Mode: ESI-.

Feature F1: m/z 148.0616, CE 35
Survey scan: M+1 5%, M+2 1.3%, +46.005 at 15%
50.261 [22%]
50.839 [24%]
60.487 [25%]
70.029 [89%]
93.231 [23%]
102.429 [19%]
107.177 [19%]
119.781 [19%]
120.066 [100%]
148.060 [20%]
Ion formula probably C5H10NO4-. Confidence 0.64. It comes off at 5.9 min.
Ranked candidates for C5H11NO4 [M-H]-: N-[1,3-dihydroxy-2-(hydroxymethyl)propan-2-yl]formamide, O=CNC(CO)(CO)CO, p=0.19 | N-(2,3,4-trihydroxybutyl)formamide, O=CNCC(O)C(O)CO, p=0.04 | not listed, p=0.77
Peak formulas, by exact mass: 148.060 C5H10NO4- precursor | 120.066 C4H10NO3- (CO lost) | 70.029 C3H4NO- (C2H6O3 lost)

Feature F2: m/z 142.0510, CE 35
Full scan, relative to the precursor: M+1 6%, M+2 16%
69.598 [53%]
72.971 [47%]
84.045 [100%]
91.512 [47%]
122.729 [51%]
Ion formula probably C6H8NO3-. This scan alone may not settle the call. Much of the strong signal is not assigned to this ion. It comes off at 5.9 min.

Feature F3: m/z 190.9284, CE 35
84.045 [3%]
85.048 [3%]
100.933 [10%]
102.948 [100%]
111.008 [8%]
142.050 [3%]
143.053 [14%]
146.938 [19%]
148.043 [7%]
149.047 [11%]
Reads as inorganic or metal-containing ion. This scan alone may not settle the call. Confidence 0.78. The spectrum may be mixed. It comes off at 5.9 min.

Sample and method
Sample origin: Homo sapiens
Acquired on: Thermo Fusion Tribrid Orbitrap
Preparation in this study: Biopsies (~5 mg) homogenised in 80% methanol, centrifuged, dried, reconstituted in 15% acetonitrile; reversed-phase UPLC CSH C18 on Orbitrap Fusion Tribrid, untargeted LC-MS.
Material: colon biopsy
Treatment: before FMT-AID
Clinical group: ulcerative colitis
Sample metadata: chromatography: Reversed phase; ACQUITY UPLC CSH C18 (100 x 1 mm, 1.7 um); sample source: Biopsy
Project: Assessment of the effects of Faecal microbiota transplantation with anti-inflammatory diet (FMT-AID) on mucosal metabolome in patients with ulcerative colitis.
